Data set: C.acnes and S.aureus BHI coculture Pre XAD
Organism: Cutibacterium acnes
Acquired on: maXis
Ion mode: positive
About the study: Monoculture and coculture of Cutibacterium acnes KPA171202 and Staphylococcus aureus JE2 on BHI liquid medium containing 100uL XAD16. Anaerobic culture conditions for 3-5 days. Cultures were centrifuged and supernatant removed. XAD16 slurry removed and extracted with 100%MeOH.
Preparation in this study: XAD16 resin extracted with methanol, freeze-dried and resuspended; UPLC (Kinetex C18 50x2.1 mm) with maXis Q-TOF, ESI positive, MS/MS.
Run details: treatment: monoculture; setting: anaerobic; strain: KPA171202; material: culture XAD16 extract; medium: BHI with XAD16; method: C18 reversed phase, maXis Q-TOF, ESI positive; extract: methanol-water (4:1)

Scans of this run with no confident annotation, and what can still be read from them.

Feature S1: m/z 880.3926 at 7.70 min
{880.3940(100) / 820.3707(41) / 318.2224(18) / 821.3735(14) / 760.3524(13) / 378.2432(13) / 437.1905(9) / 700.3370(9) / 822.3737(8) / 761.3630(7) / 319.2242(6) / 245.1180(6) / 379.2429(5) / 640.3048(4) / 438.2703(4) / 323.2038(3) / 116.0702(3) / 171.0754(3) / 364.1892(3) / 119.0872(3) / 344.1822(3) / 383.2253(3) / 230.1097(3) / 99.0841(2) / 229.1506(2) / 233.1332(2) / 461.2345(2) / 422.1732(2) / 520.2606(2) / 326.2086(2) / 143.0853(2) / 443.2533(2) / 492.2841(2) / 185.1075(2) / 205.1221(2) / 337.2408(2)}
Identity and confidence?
Precursor loses C2H4O2 to 820.3707. By mass alone: 143.0853 C11H11+, 116.0702 C5H10NO2+.

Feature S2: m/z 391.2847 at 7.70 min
{373.2730(100) "C24H37O3+" / 355.2616(19) / 374.2762(14) / 159.1148(12) / 213.1696(11) / 185.1332(10) "C14H17+" / 235.1679(9) / 133.1005(9) "C10H13+" / 375.2791(8) / 199.1476(8) "C15H19+" / 315.2334(7) / 121.1020(7) "C9H13+" / 173.1289(7) / 149.0229(7) "C8H5O3+" / 177.1255(7) / 389.2451(6) / 135.0802(6) "C9H11O+" / 175.1108(6) "C12H15O+" / 135.1231(5) / 134.1035(5) / 196.1346(5) / 301.2192(5) / 251.1801(5) / 147.1089(4) / 171.1184(4) / 200.1537(4) / 275.1271(4) / 149.1316(4) "C11H17+" / 231.1067(4) / 261.0345(4) / 274.1166(4) / 165.1389(4) / 188.1419(4) / 202.1167(4) / 199.0907(4) / 227.1443(4)}
What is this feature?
Ion C24H39O4+, likely [M+H]+ of C24H38O4; structure open.

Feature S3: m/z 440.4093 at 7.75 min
{340.3211(100) "C21H42NO2+" / 283.2626(77) "C18H35O2+" / 440.4109(38) "C27H54NO3+ (precursor)" / 300.2873(20) / 341.3261(19) / 284.2667(15) / 102.0922(13) "C5H12NO+" / 438.1958(7) / 384.3494(6) / 342.3329(6) / 245.1691(5) / 123.1148(4) / 280.1466(4) / 301.2910(4) / 325.1581(4) / 184.1678(3) / 188.1413(3) / 366.3336(3) / 136.0763(3) / 121.1032(3) / 105.0725(3) / 239.2355(3) / 109.0955(3) / 270.1034(2) / 180.0657(2) / 263.0770(2) / 100.1111(2) / 213.0679(2) / 175.1101(2) / 437.1921(2)}
Annotation?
Ion C27H54NO3+, likely [M+H]+ of C27H53NO3; structure open. This scan alone may not settle the call.
Candidates for C27H53NO3 [M+H]+, with the chance of each: CCCCCCCCCCCCCCCC(=O)OCCN1C(C)(C)CC(O)CC1(C)C (in silico), p=0.18; other, p=0.82

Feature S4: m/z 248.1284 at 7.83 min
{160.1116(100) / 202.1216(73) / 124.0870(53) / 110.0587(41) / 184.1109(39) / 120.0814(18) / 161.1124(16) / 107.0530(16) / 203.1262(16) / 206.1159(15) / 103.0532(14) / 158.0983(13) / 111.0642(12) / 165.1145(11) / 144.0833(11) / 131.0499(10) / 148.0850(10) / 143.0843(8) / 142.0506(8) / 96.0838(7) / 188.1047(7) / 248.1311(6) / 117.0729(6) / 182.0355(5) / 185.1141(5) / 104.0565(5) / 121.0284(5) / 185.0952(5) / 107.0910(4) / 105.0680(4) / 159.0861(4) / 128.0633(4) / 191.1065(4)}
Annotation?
By mass alone: 160.1116 C11H14N+, 124.0870 C6H10N3+, 120.0814 C8H10N+.

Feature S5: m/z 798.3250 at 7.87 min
{798.3274(100) "C35H49N7NaO13+ (precursor)" / 459.1866(30) / 574.2107(20) / 711.3093(9) / 244.1336(7) "C15H18NO2+" / 381.1279(7) / 226.1197(7) "C13H17NNaO+" / 229.1556(7) / 780.3364(5) / 264.1743(5) "C19H22N+" / 230.1125(4) "C8H13N7Na+" / 528.2016(4) "C18H31N7NaO10+" / 781.3246(4) "C35H48N7NaO12+•" / 461.1899(4) / 494.1412(4) / 575.2083(4) / 225.1259(4) / 230.1599(4) / 326.2010(4) / 451.2010(4) / 337.1220(4) / 245.1107(3) "C8H18N2NaO5+" / 354.1863(3) / 442.1852(3) / 576.2101(3) / 173.0920(3) "C7H13N2O3+" / 634.2349(3) / 382.1443(3) / 460.1960(3) / 556.1909(3) / 184.0786(3) / 388.1400(3) / 302.1682(3) "C11H25N3NaO5+" / 500.1719(3) / 303.0916(3) / 475.1661(3)}
Best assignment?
Tentative composition C35H49N7NaO13+. Another ion of the same compound would help confirm this.

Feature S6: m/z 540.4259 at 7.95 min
{340.3207(100) "C21H42NO2+" / 283.2627(40) "C18H35O2+" / 341.3249(23) / 540.4240(11) "C31H58NO6+ (precursor)" / 123.1165(11) "C9H15+" / 102.0923(9) "C5H12NO+" / 284.2635(8) / 366.3343(6) / 300.2906(3) / 342.3283(2)}
What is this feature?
Ion C31H58NO6+, likely [M+H]+ of C31H57NO6; structure open. Likely class: Fatty Acyls.
Candidates for C31H57NO6 [M+H]+, with the chance of each: CCCCCCCCCCCCCCCC(=O)OCCN1C(C)(C)CC(OC(=O)CCC(=O)O)CC1(C)C (in silico), p=0.23; other, p=0.77

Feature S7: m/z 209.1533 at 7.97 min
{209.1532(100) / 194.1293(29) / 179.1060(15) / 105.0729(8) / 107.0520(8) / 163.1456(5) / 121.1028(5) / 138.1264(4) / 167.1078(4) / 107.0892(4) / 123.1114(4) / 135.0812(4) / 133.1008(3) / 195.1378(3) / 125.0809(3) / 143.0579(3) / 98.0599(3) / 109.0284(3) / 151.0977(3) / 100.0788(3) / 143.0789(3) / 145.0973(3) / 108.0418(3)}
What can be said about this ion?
Ion C13H21O2+, likely [M+H]+ of C13H20O2; structure open.

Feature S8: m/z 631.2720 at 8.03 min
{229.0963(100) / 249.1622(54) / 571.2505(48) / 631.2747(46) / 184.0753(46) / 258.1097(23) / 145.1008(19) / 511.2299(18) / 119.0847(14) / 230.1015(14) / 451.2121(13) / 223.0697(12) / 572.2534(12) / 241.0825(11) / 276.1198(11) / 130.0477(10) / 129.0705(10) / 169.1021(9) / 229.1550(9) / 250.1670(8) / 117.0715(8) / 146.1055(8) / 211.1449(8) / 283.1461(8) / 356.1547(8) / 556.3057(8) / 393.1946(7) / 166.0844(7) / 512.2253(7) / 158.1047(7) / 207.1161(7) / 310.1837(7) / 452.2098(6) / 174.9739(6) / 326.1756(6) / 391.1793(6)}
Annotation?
Precursor loses C2H4O2 to 571.2505. By mass alone: 145.1008 C11H13+.

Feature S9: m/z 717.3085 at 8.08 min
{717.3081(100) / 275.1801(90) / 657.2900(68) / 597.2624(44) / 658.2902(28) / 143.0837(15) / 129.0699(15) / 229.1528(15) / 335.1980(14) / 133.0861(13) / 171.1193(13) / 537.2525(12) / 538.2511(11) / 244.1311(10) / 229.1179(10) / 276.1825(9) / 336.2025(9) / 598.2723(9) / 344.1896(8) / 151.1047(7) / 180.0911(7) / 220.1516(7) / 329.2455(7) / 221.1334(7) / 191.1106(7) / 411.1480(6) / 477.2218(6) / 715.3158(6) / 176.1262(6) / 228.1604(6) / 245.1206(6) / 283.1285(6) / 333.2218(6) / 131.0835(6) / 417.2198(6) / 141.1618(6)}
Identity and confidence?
Precursor loses C2H4O2 to 657.2900. By mass alone: 133.0861 C6H13O3+, 129.0699 C10H9+.

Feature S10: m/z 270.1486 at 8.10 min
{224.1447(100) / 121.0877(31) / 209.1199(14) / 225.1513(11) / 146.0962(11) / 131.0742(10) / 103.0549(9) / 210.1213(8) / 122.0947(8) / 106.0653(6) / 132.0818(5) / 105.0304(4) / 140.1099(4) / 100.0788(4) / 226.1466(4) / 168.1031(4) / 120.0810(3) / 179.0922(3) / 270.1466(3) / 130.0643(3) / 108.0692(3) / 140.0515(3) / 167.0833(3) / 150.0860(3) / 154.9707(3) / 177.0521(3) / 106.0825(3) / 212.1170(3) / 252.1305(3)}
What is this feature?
Ion formula C17H20NO2+; adduct and structure open. This scan alone may not settle the call.

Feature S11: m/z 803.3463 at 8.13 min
{803.3505(100) "C39H56NaO16+ (precursor)" / 743.3292(45) "C39H51O14+" / 683.3036(39) "C35H48NaO12+" / 301.1950(34) "C23H25+" / 623.2806(24) "C33H44NaO10+" / 744.3355(22) / 361.2148(15) "C23H30NaO2+" / 373.1789(14) "C25H25O3+" / 129.0690(13) "C10H9+" / 131.0880(12) / 684.2974(11) / 229.1599(11) / 563.2586(11) / 245.1256(10) / 302.2007(10) / 155.0857(8) "C12H11+" / 624.3085(8) / 362.2187(8) / 101.1063(8) / 439.2517(8) / 745.3256(7) / 437.1990(7) "C17H34NaO11+" / 143.0860(7) "C11H11+" / 490.1999(7) / 799.3416(7) / 383.2039(7) "C18H32NaO7+" / 245.0919(6) / 284.2042(6) / 169.1086(6) / 290.1951(6) / 105.0763(6) / 319.0999(6) "C11H20NaO9+" / 167.0944(6) / 387.2506(6) "C22H36NaO4+" / 195.1797(6) / 550.2377(6) "C26H39NaO11+•"}
Identity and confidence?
Tentative composition C39H56NaO16+. This scan alone may not settle the call.

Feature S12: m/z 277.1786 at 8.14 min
{147.0440(100) "C9H7O2+" / 165.0551(14) "C9H9O3+" / 203.1097(11) / 202.1218(9) / 188.0768(8) / 184.0768(8) / 251.0858(8) / 119.0490(7) "C8H7O+" / 233.1319(7) / 131.0840(7) / 148.0506(7) / 149.1349(7) / 261.1301(7) / 260.1230(6) / 222.0761(6) / 190.1743(6) / 252.0763(5) / 262.1257(5) / 162.0606(5) / 103.0480(5) / 105.0675(5) / 218.1058(5) / 132.0172(5) / 170.0656(5) / 122.0780(5) / 191.0836(4)}
What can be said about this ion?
Ion C17H25O3+, likely [M+H]+ of C17H24O3; structure open. This scan alone may not settle the call.
Candidates for C17H24O3 [M+H]+, with the chance of each: 2-ethylhexyl 3-(4-hydroxyphenyl)prop-2-enoate, CCCCC(CC)COC(=O)C=Cc1ccc(O)cc1, p=0.06; 3-(4-octoxyphenyl)prop-2-enoic acid, CCCCCCCCOc1ccc(C=CC(=O)O)cc1, p=0.04; other, p=0.90

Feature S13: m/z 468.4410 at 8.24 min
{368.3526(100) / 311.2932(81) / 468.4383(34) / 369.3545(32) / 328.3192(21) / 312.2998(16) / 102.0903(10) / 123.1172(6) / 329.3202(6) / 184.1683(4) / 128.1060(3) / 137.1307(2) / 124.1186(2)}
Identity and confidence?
Ion formula C29H58NO3+; adduct and structure open. This scan alone may not settle the call.

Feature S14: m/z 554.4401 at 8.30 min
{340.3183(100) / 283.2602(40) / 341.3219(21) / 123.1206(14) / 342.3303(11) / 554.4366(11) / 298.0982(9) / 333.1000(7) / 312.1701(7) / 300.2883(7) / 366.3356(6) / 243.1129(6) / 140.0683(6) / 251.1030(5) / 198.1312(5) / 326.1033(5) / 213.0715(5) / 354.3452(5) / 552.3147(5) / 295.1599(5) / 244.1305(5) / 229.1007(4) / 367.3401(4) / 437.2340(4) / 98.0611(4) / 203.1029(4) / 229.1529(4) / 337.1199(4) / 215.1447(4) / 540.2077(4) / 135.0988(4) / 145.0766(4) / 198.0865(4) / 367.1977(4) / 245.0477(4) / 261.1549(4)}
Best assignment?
Ion formula C32H60NO6+; adduct and structure open. This scan alone may not settle the call.

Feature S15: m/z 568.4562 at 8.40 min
{368.3521(100) "C23H46NO2+" / 311.2939(37) "C20H39O2+" / 369.3552(29) / 123.1177(17) "C9H15+" / 568.4578(16) "C33H62NO6+ (precursor)" / 102.0922(12) "C5H12NO+" / 312.2985(7) / 394.3661(6) / 395.3735(3) / 124.1201(3) / 370.3601(2) / 328.3170(2) / 310.3085(2)}
Which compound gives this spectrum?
Ion C33H62NO6+, likely [M+H]+ of C33H61NO6; structure open.
Candidates for C33H61NO6 [M+H]+, with the chance of each: CCCCCCCCCCCCCCCCCC(=O)OCCN1C(C)(C)CC(OC(=O)CCC(=O)O)CC1(C)C (in silico), p=0.21; other, p=0.79

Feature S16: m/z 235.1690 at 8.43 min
{235.1691(100) "C15H23O2+ (precursor)" / 179.1069(97) "C11H15O2+ (piece *c1cc(C=O)cc(C(C)(C)C)c1O)" / 180.1118(16) / 123.0446(8) "C7H7O2+" / 219.1357(6) / 163.0739(5) / 110.0740(4) / 164.0876(4) / 178.1163(3) / 205.1214(2) / 136.0704(2) / 135.0795(2) / 152.0986(2)}
What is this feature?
Likely 3,5-Ditert-butyl-4-hydroxybenzaldehyde, CC(C)(C)c1cc(C=O)cc(C(C)(C)C)c1O (C15H22O2, [M+H]+). This scan alone may not settle the call.
Candidates for C15H22O2 [M+H]+, with the chance of each: 3,5-Ditert-butyl-4-hydroxybenzaldehyde, CC(C)(C)c1cc(C=O)cc(C(C)(C)C)c1O, p=0.74; 3,5-Di-tert-butylsalicylaldehyde, CC(C)(C)c1cc(C=O)c(O)c(C(C)(C)C)c1, p=0.11; other, p=0.15
